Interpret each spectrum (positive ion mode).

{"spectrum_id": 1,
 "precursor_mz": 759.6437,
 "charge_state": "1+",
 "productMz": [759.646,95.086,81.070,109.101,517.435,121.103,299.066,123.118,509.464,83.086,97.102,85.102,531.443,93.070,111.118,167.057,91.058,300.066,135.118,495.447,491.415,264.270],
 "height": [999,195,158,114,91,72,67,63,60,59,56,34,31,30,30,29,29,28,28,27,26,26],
 "ion": ["C46H88NaO6+ precursor","C7H11+","C6H9+","C8H13+","","","","C9H15+","","C6H11+","C7H13+","C6H13+","C32H60NaO4+","C7H9+","C8H15+","","","","C10H15+","","",""]}
-> Ion formula probably C46H88NaO6+. tR 9.8 min.

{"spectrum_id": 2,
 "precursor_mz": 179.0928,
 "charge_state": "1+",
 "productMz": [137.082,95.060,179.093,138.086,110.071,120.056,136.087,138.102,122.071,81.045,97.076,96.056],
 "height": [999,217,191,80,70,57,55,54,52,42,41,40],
 "ion": ["C6H9N4+ loss of C2H2O","C5H7N2+ loss of C3H4N2O","C8H11N4O+ precursor","","C5H8N3+ loss of C3H3NO","C6H6N3+ loss of C2H5NO","C7H10N3+ loss of HNCO","","C6H8N3+ loss of C2H3NO","C4H5N2+ loss of C4H6N2O","C5H9N2+ loss of C3H2N2O","C4H6N3+ loss of C4H5NO"]}
-> C8H11N4O+; most likely C8H10N4O as [M+H]+. No structure assigned. Confidence 0.84. tR 9.8 min.

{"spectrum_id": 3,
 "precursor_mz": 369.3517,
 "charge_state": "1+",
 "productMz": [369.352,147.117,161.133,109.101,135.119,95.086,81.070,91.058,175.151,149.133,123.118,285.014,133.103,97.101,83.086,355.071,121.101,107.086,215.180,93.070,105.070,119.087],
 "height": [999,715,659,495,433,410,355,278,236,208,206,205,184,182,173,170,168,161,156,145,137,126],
 "ion": ["C27H45+ precursor","C11H15+","C12H17+","C8H13+","","C7H11+","C6H9+","","","C11H17+","C9H15+","","","C7H13+","C6H11+","","C9H13+","C8H11+","C16H23+","C7H9+","C8H9+",""]}
-> Tentatively 5beta-cholestane-3alpha,7alpha-diol, CC(C)CCCC(C)C1CCC2C3C(O)CC4CC(O)CCC4(C)C3CCC12C or a related isomer (C27H48O2, [M+H-2H2O]+). Likely class: Steroids and steroid derivatives. Confidence 0.51. tR 9.8 min.
Chance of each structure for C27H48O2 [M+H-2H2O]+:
5-beta-cholestan-3-beta,6-beta-diol, CC(C)CCCC(C)C1CCC2C3CC(O)C4CC(O)CCC4(C)C3CCC12C (13%)
CC(C)CCCC(C)C1CCC2C3CCC4CC(O)CC(O)C4(C)C3CCC12C (6%)
5beta-cholestane-3alpha,7alpha-diol, CC(C)CCCC(C)C1CCC2C3C(O)CC4CC(O)CCC4(C)C3CCC12C (5%)
5alpha-Hydroxycholesterol, CC(C)CCCC(C)C1CCC2C3CCC4(O)CC(O)CCC4(C)C3CCC12C (5%)
none of these (71%)

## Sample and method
Acquired on: Q Exactive
Preparation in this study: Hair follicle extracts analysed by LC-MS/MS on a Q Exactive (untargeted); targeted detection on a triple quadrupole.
Run type: standard
Dataset: hair follicles propimycin detection
MassIVE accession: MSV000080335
